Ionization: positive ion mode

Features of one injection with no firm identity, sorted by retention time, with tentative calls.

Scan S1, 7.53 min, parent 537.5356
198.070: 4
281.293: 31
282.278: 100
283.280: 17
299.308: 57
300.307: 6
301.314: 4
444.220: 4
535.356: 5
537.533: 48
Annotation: [M+H]+ of C34H68N2O2; a weak lead is N-[2-(hexadecanoylamino)ethyl]hexadecanamide, CCCCCCCCCCCCCCCC(=O)NCCNC(=O)CCCCCCCCCCCCCCC or something close to it. Likely class: Fatty Acyls. A better scan would help confirm this. Estimated probability 0.63.
Chance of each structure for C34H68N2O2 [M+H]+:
N-[2-(hexadecanoylamino)ethyl]hexadecanamide, CCCCCCCCCCCCCCCC(=O)NCCNC(=O)CCCCCCCCCCCCCCC, p=0.63
not listed, p=0.37
Annotated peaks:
m/z 281.293 C18H37N2+
m/z 282.278 C18H36NO+
m/z 537.533 C34H69N2O2+ precursor

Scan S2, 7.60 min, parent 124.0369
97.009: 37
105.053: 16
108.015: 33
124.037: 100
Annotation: Best ion formula, uncertain: C4H7NNaO2+. A better scan would help confirm this.

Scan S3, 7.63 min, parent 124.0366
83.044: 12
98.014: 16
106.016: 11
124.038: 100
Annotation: Best ion formula, uncertain: C4H7NNaO2+. A better scan would help confirm this.

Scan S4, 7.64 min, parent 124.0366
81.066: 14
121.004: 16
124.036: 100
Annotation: Best ion formula, uncertain: C4H7NNaO2+. A better scan would help confirm this.

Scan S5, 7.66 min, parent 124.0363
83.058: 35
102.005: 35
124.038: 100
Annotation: Best ion formula, uncertain: C4H7NNaO2+. A better scan would help confirm this.

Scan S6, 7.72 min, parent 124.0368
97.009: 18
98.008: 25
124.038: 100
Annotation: Best ion formula, uncertain: C4H7NNaO2+. A better scan would help confirm this.

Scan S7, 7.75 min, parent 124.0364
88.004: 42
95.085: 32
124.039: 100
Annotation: Best ion formula, uncertain: C4H7NNaO2+. A better scan would help confirm this.

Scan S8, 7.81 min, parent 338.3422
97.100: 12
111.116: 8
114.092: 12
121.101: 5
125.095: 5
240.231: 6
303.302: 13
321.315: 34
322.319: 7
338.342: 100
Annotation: Tentatively the lipid FA 22:1 amide (C22H43NO, [M+H]+). Estimated probability 0.50.
Annotated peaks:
m/z 111.116 C8H15+
m/z 114.092 C6H12NO+
m/z 121.101 C9H13+
m/z 125.095 C8H13O+
m/z 240.231 C15H30NO+ loss of C7H14
m/z 321.315 C22H41O+ loss of NH3
m/z 338.342 C22H44NO+ precursor

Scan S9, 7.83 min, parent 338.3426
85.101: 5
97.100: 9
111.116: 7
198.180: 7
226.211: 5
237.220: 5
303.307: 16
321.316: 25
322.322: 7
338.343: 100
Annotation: Tentatively the lipid FA 22:1 amide (C22H43NO, [M+H]+).

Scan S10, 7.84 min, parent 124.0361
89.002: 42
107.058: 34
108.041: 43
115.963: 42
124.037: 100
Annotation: Best ion formula, uncertain: C4H7NNaO2+. A better scan would help confirm this.

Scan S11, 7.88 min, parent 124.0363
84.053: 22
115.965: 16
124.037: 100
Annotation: Best ion formula, uncertain: C4H7NNaO2+. A better scan would help confirm this.

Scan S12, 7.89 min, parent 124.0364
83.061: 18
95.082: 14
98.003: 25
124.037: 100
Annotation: Best ion formula, uncertain: C4H7NNaO2+. A better scan would help confirm this.

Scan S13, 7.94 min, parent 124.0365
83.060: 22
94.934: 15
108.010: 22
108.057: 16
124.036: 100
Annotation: Best ion formula, uncertain: C4H7NNaO2+. A better scan would help confirm this.

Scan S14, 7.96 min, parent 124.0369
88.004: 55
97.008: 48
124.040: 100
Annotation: Best ion formula, uncertain: C4H7NNaO2+. A better scan would help confirm this.

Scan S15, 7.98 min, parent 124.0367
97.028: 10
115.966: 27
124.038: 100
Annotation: Best ion formula, uncertain: C4H7NNaO2+. A better scan would help confirm this.
